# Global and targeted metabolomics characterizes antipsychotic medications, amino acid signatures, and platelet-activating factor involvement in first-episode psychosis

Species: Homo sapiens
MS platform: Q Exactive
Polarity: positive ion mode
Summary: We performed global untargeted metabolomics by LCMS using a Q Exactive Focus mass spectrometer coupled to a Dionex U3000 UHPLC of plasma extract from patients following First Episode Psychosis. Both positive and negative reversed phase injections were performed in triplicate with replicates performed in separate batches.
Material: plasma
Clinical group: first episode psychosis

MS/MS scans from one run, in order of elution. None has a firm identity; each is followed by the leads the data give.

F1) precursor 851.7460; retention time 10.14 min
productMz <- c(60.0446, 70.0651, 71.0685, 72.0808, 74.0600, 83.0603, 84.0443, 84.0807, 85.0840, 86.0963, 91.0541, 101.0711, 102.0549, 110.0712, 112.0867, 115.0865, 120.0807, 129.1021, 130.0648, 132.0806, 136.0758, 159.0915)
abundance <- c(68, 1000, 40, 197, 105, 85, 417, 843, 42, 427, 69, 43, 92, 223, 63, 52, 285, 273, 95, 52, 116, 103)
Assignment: By mass alone: 159.0915 C10H11N2+, 136.0758 C8H10NO+, 132.0806 C9H10N+, 130.0648 C9H8N+, 129.1021 C6H13N2O+, 120.0807 C8H10N+, 115.0865 C5H11N2O+, 112.0867 C5H10N3+, 110.0712 C5H8N3+, 102.0549 C4H8NO2+, 91.0541 C7H7+, 86.0963 C5H12N+, 84.0807 C5H10N+, 84.0443 C4H6NO+, 83.0603 C4H7N2+, 74.0600 C3H8NO+, 72.0808 C4H10N+, 70.0651 C4H8N+, 60.0446 C2H6NO+. Formula: undetermined. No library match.

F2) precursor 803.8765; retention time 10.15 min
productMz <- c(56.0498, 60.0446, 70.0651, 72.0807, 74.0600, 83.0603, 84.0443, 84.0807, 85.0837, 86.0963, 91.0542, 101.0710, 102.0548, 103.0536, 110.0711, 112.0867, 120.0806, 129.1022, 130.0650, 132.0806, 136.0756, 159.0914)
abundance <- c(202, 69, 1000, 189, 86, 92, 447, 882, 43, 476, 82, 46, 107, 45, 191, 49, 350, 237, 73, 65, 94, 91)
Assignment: By mass alone: 159.0914 C10H11N2+, 136.0756 C8H10NO+, 132.0806 C9H10N+, 130.0650 C9H8N+, 129.1022 C6H13N2O+, 120.0806 C8H10N+, 110.0711 C5H8N3+, 102.0548 C4H8NO2+, 91.0542 C7H7+, 86.0963 C5H12N+, 84.0807 C5H10N+, 84.0443 C4H6NO+, 83.0603 C4H7N2+, 74.0600 C3H8NO+, 72.0807 C4H10N+, 70.0651 C4H8N+, 60.0446 C2H6NO+, 56.0498 C3H6N+. Formula: undetermined. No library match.

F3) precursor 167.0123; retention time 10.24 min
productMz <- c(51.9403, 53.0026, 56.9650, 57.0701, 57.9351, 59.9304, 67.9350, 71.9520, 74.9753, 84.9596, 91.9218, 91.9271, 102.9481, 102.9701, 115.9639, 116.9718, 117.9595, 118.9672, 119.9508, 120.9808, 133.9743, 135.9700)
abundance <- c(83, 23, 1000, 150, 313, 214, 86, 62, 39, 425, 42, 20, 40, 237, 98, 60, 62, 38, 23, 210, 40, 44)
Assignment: Reads as inorganic or metal-containing ion. Confidence 0.80.

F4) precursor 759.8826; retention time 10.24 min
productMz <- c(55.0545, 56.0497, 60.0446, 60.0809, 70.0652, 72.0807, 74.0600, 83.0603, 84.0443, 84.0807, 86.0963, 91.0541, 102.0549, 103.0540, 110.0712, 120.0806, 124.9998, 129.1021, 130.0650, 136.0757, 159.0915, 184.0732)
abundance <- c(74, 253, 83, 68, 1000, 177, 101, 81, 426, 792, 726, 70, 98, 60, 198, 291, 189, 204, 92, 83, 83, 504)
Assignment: By mass alone: 159.0915 C10H11N2+, 136.0757 C8H10NO+, 130.0650 C9H8N+, 120.0806 C8H10N+, 110.0712 C5H8N3+, 103.0540 C8H7+, 102.0549 C4H8NO2+, 91.0541 C7H7+, 86.0963 C5H12N+, 84.0807 C5H10N+, 84.0443 C4H6NO+, 83.0603 C4H7N2+, 74.0600 C3H8NO+, 72.0807 C4H10N+, 70.0652 C4H8N+, 60.0809 C3H10N+, 60.0446 C2H6NO+, 56.0497 C3H6N+, 55.0545 C4H7+. Formula: undetermined. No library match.

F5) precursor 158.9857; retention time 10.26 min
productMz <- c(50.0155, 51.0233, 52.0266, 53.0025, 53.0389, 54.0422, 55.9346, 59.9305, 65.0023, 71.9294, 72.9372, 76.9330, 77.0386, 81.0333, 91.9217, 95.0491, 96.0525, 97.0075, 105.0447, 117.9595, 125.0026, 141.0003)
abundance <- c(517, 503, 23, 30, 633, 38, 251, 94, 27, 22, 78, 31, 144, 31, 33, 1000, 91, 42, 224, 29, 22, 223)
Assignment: By mass alone: 51.0233 C4H3+. Formula: undetermined. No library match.

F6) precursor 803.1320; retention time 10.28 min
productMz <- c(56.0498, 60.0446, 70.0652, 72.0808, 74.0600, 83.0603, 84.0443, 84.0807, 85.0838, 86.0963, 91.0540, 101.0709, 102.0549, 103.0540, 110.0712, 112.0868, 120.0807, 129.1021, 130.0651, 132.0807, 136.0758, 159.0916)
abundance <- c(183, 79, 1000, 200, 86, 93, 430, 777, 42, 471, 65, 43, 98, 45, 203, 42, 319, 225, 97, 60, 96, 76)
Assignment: By mass alone: 159.0916 C10H11N2+, 136.0758 C8H10NO+, 132.0807 C9H10N+, 130.0651 C9H8N+, 129.1021 C6H13N2O+, 120.0807 C8H10N+, 110.0712 C5H8N3+, 102.0549 C4H8NO2+, 91.0540 C7H7+, 86.0963 C5H12N+, 84.0807 C5H10N+, 84.0443 C4H6NO+, 83.0603 C4H7N2+, 74.0600 C3H8NO+, 72.0808 C4H10N+, 70.0652 C4H8N+, 60.0446 C2H6NO+, 56.0498 C3H6N+. Formula: undetermined. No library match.

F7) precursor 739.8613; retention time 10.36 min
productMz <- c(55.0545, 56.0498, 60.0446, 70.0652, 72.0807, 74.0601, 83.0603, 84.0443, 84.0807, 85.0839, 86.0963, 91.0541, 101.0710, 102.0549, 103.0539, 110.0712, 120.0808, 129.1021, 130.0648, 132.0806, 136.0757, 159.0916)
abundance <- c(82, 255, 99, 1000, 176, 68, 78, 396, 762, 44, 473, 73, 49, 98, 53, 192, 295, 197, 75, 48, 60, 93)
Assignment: By mass alone: 159.0916 C10H11N2+, 136.0757 C8H10NO+, 130.0648 C9H8N+, 129.1021 C6H13N2O+, 120.0808 C8H10N+, 110.0712 C5H8N3+, 103.0539 C8H7+, 102.0549 C4H8NO2+, 91.0541 C7H7+, 86.0963 C5H12N+, 84.0807 C5H10N+, 84.0443 C4H6NO+, 83.0603 C4H7N2+, 74.0601 C3H8NO+, 72.0807 C4H10N+, 70.0652 C4H8N+, 60.0446 C2H6NO+, 56.0498 C3H6N+, 55.0545 C4H7+. Formula: undetermined. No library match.

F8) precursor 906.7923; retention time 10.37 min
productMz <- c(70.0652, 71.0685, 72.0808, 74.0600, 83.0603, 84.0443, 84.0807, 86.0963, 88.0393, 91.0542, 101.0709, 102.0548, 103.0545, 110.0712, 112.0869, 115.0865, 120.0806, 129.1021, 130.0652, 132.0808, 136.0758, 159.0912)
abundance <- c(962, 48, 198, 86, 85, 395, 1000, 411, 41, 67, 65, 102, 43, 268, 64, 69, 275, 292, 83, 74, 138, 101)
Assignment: By mass alone: 159.0912 C10H11N2+, 136.0758 C8H10NO+, 132.0808 C9H10N+, 130.0652 C9H8N+, 129.1021 C6H13N2O+, 120.0806 C8H10N+, 115.0865 C5H11N2O+, 110.0712 C5H8N3+, 102.0548 C4H8NO2+, 101.0709 C4H9N2O+, 91.0542 C7H7+, 86.0963 C5H12N+, 84.0807 C5H10N+, 84.0443 C4H6NO+, 83.0603 C4H7N2+, 74.0600 C3H8NO+, 72.0808 C4H10N+, 70.0652 C4H8N+. Formula: undetermined. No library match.

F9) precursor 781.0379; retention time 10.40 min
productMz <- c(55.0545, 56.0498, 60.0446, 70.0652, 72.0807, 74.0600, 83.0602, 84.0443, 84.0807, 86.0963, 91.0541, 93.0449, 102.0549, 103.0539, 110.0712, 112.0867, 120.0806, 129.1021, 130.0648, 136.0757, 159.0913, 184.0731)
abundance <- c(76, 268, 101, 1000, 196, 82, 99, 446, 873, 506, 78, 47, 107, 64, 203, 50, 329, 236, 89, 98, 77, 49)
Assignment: By mass alone: 159.0913 C10H11N2+, 136.0757 C8H10NO+, 130.0648 C9H8N+, 129.1021 C6H13N2O+, 120.0806 C8H10N+, 112.0867 C5H10N3+, 110.0712 C5H8N3+, 103.0539 C8H7+, 102.0549 C4H8NO2+, 91.0541 C7H7+, 86.0963 C5H12N+, 84.0807 C5H10N+, 84.0443 C4H6NO+, 83.0602 C4H7N2+, 74.0600 C3H8NO+, 72.0807 C4H10N+, 70.0652 C4H8N+, 60.0446 C2H6NO+, 56.0498 C3H6N+, 55.0545 C4H7+. Formula: undetermined. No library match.

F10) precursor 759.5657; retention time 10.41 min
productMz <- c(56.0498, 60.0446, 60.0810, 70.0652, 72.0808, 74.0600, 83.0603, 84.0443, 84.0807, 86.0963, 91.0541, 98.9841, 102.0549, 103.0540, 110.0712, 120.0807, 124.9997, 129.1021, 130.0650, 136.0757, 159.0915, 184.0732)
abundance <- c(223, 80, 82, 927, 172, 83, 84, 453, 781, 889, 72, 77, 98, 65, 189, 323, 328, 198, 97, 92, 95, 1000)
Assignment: By mass alone: 159.0915 C10H11N2+, 136.0757 C8H10NO+, 130.0650 C9H8N+, 129.1021 C6H13N2O+, 120.0807 C8H10N+, 110.0712 C5H8N3+, 103.0540 C8H7+, 102.0549 C4H8NO2+, 91.0541 C7H7+, 86.0963 C5H12N+, 84.0807 C5H10N+, 84.0443 C4H6NO+, 83.0603 C4H7N2+, 74.0600 C3H8NO+, 72.0808 C4H10N+, 70.0652 C4H8N+, 60.0810 C3H10N+, 60.0446 C2H6NO+, 56.0498 C3H6N+. Formula candidates: C41H80N2O8P+, score 0.13. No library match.

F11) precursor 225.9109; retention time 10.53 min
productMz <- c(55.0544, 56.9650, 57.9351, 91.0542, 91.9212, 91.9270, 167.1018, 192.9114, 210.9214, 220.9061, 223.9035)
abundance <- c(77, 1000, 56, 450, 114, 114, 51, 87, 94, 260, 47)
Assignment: Reads as inorganic or metal-containing ion. Confidence 0.80.

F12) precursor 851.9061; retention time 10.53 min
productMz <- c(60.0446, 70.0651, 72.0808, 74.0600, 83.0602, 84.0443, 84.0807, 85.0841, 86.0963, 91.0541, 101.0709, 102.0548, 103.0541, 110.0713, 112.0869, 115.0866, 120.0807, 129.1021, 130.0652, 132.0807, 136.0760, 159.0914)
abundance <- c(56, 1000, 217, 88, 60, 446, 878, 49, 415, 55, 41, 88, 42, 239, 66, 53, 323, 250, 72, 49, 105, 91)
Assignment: By mass alone: 159.0914 C10H11N2+, 136.0760 C8H10NO+, 130.0652 C9H8N+, 129.1021 C6H13N2O+, 120.0807 C8H10N+, 115.0866 C5H11N2O+, 102.0548 C4H8NO2+, 91.0541 C7H7+, 86.0963 C5H12N+, 84.0807 C5H10N+, 84.0443 C4H6NO+, 83.0602 C4H7N2+, 74.0600 C3H8NO+, 72.0808 C4H10N+, 70.0651 C4H8N+, 60.0446 C2H6NO+. Formula: undetermined. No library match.

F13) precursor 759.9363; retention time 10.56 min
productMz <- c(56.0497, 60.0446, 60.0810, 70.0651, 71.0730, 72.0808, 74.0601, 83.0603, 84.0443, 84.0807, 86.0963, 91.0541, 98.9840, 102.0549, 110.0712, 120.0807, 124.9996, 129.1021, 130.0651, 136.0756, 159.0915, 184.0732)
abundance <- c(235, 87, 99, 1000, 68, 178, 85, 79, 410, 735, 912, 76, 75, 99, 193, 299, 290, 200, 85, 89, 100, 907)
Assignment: By mass alone: 159.0915 C10H11N2+, 136.0756 C8H10NO+, 130.0651 C9H8N+, 129.1021 C6H13N2O+, 120.0807 C8H10N+, 110.0712 C5H8N3+, 102.0549 C4H8NO2+, 91.0541 C7H7+, 86.0963 C5H12N+, 84.0807 C5H10N+, 84.0443 C4H6NO+, 83.0603 C4H7N2+, 74.0601 C3H8NO+, 72.0808 C4H10N+, 70.0651 C4H8N+, 60.0810 C3H10N+, 60.0446 C2H6NO+, 56.0497 C3H6N+. Formula: undetermined. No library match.

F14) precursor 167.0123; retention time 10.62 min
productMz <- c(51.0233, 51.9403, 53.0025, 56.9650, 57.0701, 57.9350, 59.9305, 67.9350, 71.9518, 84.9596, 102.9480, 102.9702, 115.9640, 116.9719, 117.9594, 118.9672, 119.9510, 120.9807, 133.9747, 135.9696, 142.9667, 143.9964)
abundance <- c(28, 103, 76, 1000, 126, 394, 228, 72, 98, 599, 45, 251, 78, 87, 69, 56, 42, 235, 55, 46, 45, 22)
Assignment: Reads as inorganic or metal-containing ion. Confidence 0.80.

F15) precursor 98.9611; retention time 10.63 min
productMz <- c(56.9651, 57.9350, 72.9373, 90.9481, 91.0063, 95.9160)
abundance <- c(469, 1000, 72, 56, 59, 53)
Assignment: Reads as inorganic or metal-containing ion. Confidence 0.80.

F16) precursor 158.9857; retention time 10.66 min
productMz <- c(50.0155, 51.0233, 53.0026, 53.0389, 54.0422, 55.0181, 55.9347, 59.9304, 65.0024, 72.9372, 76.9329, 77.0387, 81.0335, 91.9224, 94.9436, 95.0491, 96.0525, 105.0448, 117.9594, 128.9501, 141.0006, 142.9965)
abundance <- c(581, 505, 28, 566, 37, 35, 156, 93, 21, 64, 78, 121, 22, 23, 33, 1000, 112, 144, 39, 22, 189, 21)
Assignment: By mass alone: 51.0233 C4H3+. Formula: undetermined. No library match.

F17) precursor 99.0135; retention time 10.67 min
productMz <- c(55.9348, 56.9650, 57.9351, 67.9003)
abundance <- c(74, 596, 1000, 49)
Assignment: Reads as inorganic or metal-containing ion. Confidence 0.65.

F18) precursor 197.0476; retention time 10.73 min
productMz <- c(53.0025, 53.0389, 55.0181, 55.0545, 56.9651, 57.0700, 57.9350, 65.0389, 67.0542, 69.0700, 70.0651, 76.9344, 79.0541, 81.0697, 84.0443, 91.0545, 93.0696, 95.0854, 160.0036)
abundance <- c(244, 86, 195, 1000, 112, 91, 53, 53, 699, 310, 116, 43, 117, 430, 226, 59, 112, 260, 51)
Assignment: By mass alone: 93.0696 C7H9+, 91.0545 C7H7+, 84.0443 C4H6NO+, 81.0697 C6H9+, 79.0541 C6H7+, 70.0651 C4H8N+, 69.0700 C5H9+, 67.0542 C5H7+, 65.0389 C5H5+, 57.0700 C4H9+, 55.0545 C4H7+, 55.0181 C3H3O+, 53.0389 C4H5+. Formula: undetermined. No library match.

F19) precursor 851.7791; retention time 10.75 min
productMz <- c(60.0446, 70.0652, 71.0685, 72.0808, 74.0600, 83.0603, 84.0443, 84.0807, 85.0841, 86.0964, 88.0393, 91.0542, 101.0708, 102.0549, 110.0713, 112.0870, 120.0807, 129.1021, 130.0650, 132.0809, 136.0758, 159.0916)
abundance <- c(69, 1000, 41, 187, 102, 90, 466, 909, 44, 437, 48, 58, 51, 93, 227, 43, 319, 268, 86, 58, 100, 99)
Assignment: By mass alone: 159.0916 C10H11N2+, 136.0758 C8H10NO+, 132.0809 C9H10N+, 130.0650 C9H8N+, 129.1021 C6H13N2O+, 120.0807 C8H10N+, 102.0549 C4H8NO2+, 101.0708 C4H9N2O+, 91.0542 C7H7+, 86.0964 C5H12N+, 84.0807 C5H10N+, 84.0443 C4H6NO+, 83.0603 C4H7N2+, 74.0600 C3H8NO+, 72.0808 C4H10N+, 70.0652 C4H8N+, 60.0446 C2H6NO+. Formula: undetermined. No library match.

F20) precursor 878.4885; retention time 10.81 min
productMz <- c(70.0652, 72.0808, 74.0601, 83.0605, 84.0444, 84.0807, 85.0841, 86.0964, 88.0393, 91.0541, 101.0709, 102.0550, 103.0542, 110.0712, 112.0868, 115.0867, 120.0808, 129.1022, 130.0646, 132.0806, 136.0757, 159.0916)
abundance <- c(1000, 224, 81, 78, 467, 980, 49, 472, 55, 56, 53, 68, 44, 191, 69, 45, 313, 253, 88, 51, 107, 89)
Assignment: By mass alone: 159.0916 C10H11N2+, 136.0757 C8H10NO+, 132.0806 C9H10N+, 130.0646 C9H8N+, 129.1022 C6H13N2O+, 120.0808 C8H10N+, 112.0868 C5H10N3+, 110.0712 C5H8N3+, 102.0550 C4H8NO2+, 101.0709 C4H9N2O+, 91.0541 C7H7+, 88.0393 C3H6NO2+, 86.0964 C5H12N+, 84.0807 C5H10N+, 84.0444 C4H6NO+, 83.0605 C4H7N2+, 74.0601 C3H8NO+, 72.0808 C4H10N+, 70.0652 C4H8N+. Formula: undetermined. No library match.

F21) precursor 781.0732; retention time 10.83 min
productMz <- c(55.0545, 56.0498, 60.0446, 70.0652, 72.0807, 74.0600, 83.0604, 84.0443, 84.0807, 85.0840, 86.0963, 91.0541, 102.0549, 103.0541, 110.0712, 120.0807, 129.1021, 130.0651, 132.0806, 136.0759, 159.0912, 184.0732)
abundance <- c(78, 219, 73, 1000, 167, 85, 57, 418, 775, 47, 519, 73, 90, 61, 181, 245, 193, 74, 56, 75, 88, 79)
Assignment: By mass alone: 159.0912 C10H11N2+, 136.0759 C8H10NO+, 132.0806 C9H10N+, 130.0651 C9H8N+, 129.1021 C6H13N2O+, 120.0807 C8H10N+, 110.0712 C5H8N3+, 103.0541 C8H7+, 102.0549 C4H8NO2+, 91.0541 C7H7+, 86.0963 C5H12N+, 84.0807 C5H10N+, 84.0443 C4H6NO+, 83.0604 C4H7N2+, 74.0600 C3H8NO+, 72.0807 C4H10N+, 70.0652 C4H8N+, 60.0446 C2H6NO+, 56.0498 C3H6N+, 55.0545 C4H7+. Formula: undetermined. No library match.

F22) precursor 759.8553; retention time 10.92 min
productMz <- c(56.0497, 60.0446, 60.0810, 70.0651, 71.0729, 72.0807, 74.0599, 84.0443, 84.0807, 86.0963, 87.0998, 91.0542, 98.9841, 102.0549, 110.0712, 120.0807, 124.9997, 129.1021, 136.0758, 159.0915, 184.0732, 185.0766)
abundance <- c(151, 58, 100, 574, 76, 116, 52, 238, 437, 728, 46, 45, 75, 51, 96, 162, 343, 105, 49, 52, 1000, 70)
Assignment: By mass alone: 159.0915 C10H11N2+, 129.1021 C6H13N2O+, 120.0807 C8H10N+, 110.0712 C5H8N3+, 102.0549 C4H8NO2+, 86.0963 C5H12N+, 84.0807 C5H10N+, 84.0443 C4H6NO+, 74.0599 C3H8NO+, 72.0807 C4H10N+, 70.0651 C4H8N+, 60.0810 C3H10N+, 60.0446 C2H6NO+, 56.0497 C3H6N+. Formula: undetermined. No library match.
